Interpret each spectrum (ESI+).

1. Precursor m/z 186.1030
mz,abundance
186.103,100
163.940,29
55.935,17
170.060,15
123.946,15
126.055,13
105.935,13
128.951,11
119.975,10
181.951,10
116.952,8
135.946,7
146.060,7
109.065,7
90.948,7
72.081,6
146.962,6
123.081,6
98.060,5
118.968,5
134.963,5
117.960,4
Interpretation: Ion formula probably C11H12N3+. This ion alone may not settle the call. Much of the strong signal is not assigned to this ion. RT = 116 s

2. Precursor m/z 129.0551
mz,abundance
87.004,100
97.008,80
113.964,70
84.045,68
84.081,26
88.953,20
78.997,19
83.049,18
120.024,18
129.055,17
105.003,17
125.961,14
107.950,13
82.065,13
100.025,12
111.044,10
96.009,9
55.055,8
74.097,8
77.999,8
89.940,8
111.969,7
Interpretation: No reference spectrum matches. Formula: undetermined. Mass differences fit CH2O2 to 83.049. Fragments with one fitting formula: 111.044 C6H7O2+, 84.045 C4H6NO+, 83.049 C5H7O+, 55.055 C4H7+. Possible markers: 84.045 (glutamate or glutamine fragment). RT = 116 s

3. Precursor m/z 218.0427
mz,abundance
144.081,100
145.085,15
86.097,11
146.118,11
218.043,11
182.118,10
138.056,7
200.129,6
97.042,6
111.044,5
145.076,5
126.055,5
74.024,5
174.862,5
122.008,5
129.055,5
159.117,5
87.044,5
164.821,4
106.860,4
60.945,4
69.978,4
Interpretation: The ion is C9H9NNaO4+. This ion alone may not settle the call. Much of the strong signal is not assigned to this ion. RT = 118 s

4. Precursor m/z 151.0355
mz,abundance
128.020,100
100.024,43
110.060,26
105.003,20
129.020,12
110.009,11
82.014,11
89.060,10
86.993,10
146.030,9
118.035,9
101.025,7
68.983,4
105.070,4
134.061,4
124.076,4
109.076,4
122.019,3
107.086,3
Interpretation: Likely magnesium adduct ion: MgC5H7N2O2+. Estimated probability 0.79. RT = 119 s

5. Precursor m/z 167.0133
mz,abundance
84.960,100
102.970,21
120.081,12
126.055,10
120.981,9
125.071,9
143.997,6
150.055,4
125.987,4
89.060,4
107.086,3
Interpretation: Likely calcium adduct ion: CaC5H7N2O2+. Estimated probability 0.65. RT = 119 s

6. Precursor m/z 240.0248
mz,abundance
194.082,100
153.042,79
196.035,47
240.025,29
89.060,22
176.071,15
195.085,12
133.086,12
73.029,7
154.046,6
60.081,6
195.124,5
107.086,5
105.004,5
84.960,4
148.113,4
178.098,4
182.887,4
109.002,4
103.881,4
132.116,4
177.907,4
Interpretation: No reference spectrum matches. Formula: undetermined. Mass differences fit CO2 to 196.035. RT = 121 s

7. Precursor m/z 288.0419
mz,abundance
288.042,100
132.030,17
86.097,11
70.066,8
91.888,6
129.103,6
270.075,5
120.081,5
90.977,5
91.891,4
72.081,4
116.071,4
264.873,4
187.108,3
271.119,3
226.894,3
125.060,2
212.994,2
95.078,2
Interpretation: The ion is C11H11N3NaO3S+. This ion alone may not settle the call. RT = 121 s

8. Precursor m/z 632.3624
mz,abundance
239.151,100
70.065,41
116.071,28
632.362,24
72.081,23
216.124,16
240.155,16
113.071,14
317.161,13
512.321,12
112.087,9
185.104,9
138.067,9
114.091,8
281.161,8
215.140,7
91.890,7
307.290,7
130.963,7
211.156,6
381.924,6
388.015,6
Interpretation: Likely formula C27H49N7O10 ([M+H]+, ion C27H50N7O10+). Estimated probability 0.71. RT = 121 s.
Peaks:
  632.362 precursor
  512.321 C23H42N7O6+
  239.151 C11H19N4O2+
  216.124 C10H18NO4+
  215.140 C10H19N2O3+
  211.156 C10H19N4O+
  185.104 C7H13N4O2+
  138.067 C6H8N3O+
  116.071 C5H10NO2+
  114.091 C6H12NO+
  113.071 C5H9N2O+
  112.087 C5H10N3+
  72.081 C4H10N+
  70.065 C4H8N+

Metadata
Organism or sample type: Homo sapiens
Acquired on: Q Exactive
Preparation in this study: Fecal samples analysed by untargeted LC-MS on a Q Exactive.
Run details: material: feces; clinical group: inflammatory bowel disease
Dataset: IBD Stool Samples Metabolomics
